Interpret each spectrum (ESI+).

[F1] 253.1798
strong (>30%): 55.055 [C4H7+] 81.071 [C6H9+] 83.050 [C5H7O+] 93.070 [C7H9+] 98.985 107.086 [C8H11+] 135.117 [C10H15+] 153.127 [C10H17O+]
medium (5-30%): 59.050 [C3H7O+] 67.055 [C5H7+] 69.071 [C5H9+] 69.941 71.050 [C4H7O+] 79.055 [C6H7+] 83.086 [C6H11+] 91.055 [C7H7+] 95.086 [C7H11+] 105.070 [C8H9+] 109.101 [C8H13+] 119.085 [C9H11+] 133.101 [C10H13+] 145.101 169.102 [C13H13+] 183.117 [C14H15+] 197.133 211.148 235.169
weak (<5%): 69.945 73.065 [C4H9O+] 97.065 [C6H9O+] 121.101 [C9H13+] 147.117 [C11H15+] 155.086 [C12H11+] 159.117 [C12H15+] 182.109 195.117
-> C15H25O3+; most likely C15H24O3 as [M+H]+. No structure assigned. Collision energy 27.5.

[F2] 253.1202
strong (>30%): 81.071 [C6H9+] 95.086 [C7H11+] 155.143 [C10H19O+]
medium (5-30%): 67.055 [C5H7+] 69.071 [C5H9+] 71.050 [C4H7O+] 79.055 [C6H7+] 98.985 [H4O4P+] 99.081 [C6H11O+] 109.102 [C8H13+] 111.117 [C8H15+] 137.133 [C10H17+]
weak (<5%): 55.055 57.071 69.900 83.086 85.065 97.102 253.121 [C10H22O5P+ precursor]
-> Ion formula probably C10H22O5P+. Collision energy 27.5.

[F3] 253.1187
strong (>30%): 120.081 [C8H10N+]
medium (5-30%): 85.029 [C4H5O2+] 98.985
weak (<5%): 56.966 69.035 73.066 [C4H9O+] 93.071 103.055 [C8H7+] 127.039 147.044 253.119 [C12H17N2O4+ precursor]
-> Tentatively H-Phe-Ser-OH, NC(Cc1ccccc1)C(=O)NC(CO)C(=O)O or a related isomer (C12H16N2O4, [M+H]+). Collision energy 27.5.
Possible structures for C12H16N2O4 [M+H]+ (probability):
H-Phe-Ser-OH, NC(Cc1ccccc1)C(=O)NC(CO)C(=O)O: 0.60
other: 0.40

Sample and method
Organism listed for the study: Solidago canadensis
Mass spectrometer: Q Exactive
Dataset: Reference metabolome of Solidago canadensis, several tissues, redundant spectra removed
